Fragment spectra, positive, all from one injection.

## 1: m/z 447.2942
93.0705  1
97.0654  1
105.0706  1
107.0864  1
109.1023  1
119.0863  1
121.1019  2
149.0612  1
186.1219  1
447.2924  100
The ion is C21H44NaO8+. This ion alone may not settle the call. tR 3.6 min.

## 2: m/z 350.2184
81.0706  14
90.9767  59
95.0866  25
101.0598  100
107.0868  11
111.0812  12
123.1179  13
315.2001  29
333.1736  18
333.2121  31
Tentative composition C16H32NO7+. This spectrum alone may not be enough to confirm it. tR 3.6 min.

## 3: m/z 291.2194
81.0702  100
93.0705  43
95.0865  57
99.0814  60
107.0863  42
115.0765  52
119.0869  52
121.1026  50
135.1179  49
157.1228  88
Small ions: 81.0702 C6H9+. tR 3.7 min.

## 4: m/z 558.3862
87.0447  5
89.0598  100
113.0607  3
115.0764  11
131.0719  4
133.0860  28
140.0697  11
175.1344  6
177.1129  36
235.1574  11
Small ions: 133.0860 C6H13O3+, 89.0598 C4H9O2+, 87.0447 C4H7O2+. Commonly read as 133.0860 (polyethylene glycol unit), 89.0598 (polyethylene glycol unit), though other structures fit. tR 3.5 min.

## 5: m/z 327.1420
95.0865  32 = C7H11+
121.0646  63 = C8H9O+
121.1023  28
123.0436  34 = C7H7O2+
137.0575  69 = C6H10NaO2+
149.0597  100 = C9H9O2+
150.0677  100 = C9H10O2+•
164.0831  31 = C10H12O2+•
197.0787  54 = C8H14NaO4+
293.2101  46
Ion C14H24NaO7+, likely [M+Na]+ of C14H24O7; structure open. This scan alone may not settle the call. Estimated probability 0.71. tR 3.6 min.

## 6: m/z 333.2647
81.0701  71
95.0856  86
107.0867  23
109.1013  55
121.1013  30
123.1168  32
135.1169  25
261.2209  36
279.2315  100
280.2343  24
Losses from the precursor: 3 H2O to 279.2315. Candidate ion formulas, none certain: C18H37O5+ 0.64. Top candidate: [M+H]+ of C18H36O5. Assuming C18H37O5+: fragments: 279.2315 C18H31O2+, 261.2209 C18H29O+, 135.1169 C10H15+, 123.1168 C9H15+, 121.1013 C9H13+, 109.1013 C8H13+, 95.0856 C7H11+, 81.0701 C6H9+. tR 3.7 min.

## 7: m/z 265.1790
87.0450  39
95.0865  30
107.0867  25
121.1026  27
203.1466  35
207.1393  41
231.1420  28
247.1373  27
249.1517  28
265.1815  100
Tentative composition C16H25O3+. This scan alone may not settle the call. tR 3.6 min.

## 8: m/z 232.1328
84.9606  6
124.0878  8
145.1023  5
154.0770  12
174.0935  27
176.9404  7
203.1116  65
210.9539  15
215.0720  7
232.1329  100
Tentative composition C14H18NO2+. This scan alone may not settle the call. tR 3.5 min.

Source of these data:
Source: Zea mays with Bacillus subtilis
MS platform: Q-Exactive
Preparation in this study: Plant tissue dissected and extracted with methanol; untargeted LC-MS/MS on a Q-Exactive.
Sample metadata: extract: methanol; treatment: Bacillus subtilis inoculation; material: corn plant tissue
Title: Corn-Bacillus Interaction V
Keywords: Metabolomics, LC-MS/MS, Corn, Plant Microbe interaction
